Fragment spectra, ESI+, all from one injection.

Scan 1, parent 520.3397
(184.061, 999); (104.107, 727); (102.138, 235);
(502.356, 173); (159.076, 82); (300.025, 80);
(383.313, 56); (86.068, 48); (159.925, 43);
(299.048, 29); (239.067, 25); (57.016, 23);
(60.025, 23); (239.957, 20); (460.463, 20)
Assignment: Best ion formula, uncertain: C26H51NO7P+. Observed at 2157 s.

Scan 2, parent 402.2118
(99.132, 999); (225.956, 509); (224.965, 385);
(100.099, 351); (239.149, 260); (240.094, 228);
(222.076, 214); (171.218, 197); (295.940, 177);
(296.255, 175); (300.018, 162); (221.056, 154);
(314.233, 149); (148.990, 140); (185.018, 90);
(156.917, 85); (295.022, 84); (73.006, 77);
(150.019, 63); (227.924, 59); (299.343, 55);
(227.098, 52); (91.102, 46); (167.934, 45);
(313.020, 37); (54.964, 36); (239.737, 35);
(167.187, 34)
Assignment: Reads as siloxane background ion. A better scan would help confirm this. Estimated probability 0.93. Observed at 2155 s.

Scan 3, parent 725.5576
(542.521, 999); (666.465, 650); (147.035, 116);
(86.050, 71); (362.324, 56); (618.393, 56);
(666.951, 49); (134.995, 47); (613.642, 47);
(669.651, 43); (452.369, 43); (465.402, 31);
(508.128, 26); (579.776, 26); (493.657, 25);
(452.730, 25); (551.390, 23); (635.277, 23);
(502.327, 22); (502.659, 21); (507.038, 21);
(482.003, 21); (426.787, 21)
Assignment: Best ion formula, uncertain: C39H79N2NaO6P+. Another ion of the same compound would help confirm this. Observed at 2155 s.

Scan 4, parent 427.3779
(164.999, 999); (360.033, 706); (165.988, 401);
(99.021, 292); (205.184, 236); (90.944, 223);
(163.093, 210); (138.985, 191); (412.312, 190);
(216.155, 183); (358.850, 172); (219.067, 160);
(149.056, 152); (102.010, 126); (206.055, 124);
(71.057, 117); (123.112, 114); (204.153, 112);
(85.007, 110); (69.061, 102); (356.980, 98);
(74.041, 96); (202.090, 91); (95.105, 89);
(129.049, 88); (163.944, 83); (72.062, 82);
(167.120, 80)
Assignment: Ion formula C26H51O4+; adduct and structure open. A better scan would help confirm this. Much of the strong signal is not assigned to this ion. Observed at 2156 s.

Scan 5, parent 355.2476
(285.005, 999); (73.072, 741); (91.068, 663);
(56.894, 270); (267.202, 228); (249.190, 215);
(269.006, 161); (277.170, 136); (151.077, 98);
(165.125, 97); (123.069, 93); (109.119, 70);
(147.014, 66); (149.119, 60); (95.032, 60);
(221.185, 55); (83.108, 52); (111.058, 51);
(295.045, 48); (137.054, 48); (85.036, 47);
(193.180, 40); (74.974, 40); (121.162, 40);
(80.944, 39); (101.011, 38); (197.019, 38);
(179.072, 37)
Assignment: Reads as siloxane background ion. A better scan would help confirm this. Estimated probability 0.93. Observed at 2157 s.

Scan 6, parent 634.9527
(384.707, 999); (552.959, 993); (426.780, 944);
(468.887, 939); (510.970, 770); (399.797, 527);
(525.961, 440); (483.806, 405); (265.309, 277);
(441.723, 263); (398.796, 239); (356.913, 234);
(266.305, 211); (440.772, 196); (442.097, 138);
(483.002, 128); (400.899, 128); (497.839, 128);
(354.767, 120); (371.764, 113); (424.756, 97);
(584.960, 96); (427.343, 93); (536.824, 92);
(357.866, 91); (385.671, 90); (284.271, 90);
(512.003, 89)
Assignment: Reads as inorganic or metal-containing ion. Estimated probability 0.65. Observed at 2155 s.

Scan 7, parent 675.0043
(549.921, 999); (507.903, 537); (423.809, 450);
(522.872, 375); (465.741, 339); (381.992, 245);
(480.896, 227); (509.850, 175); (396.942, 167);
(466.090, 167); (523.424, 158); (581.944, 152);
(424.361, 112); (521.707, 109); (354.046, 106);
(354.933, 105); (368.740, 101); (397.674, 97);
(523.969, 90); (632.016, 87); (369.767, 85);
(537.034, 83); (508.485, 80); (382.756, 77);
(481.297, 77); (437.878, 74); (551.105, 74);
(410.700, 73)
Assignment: Reads as inorganic or metal-containing ion. Estimated probability 0.65. Observed at 2157 s.

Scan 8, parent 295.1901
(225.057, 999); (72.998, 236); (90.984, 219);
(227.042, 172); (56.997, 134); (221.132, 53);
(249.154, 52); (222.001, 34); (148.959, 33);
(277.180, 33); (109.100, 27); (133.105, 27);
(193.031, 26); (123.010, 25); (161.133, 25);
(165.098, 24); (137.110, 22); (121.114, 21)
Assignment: Best ion formula, uncertain: C17H27O4+. Another ion of the same compound would help confirm this. Much of the strong signal is not assigned to this ion. Observed at 2157 s.

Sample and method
Organism or sample type: Homo sapiens
Mass spectrometer: Orbitrap Eclipse
Sample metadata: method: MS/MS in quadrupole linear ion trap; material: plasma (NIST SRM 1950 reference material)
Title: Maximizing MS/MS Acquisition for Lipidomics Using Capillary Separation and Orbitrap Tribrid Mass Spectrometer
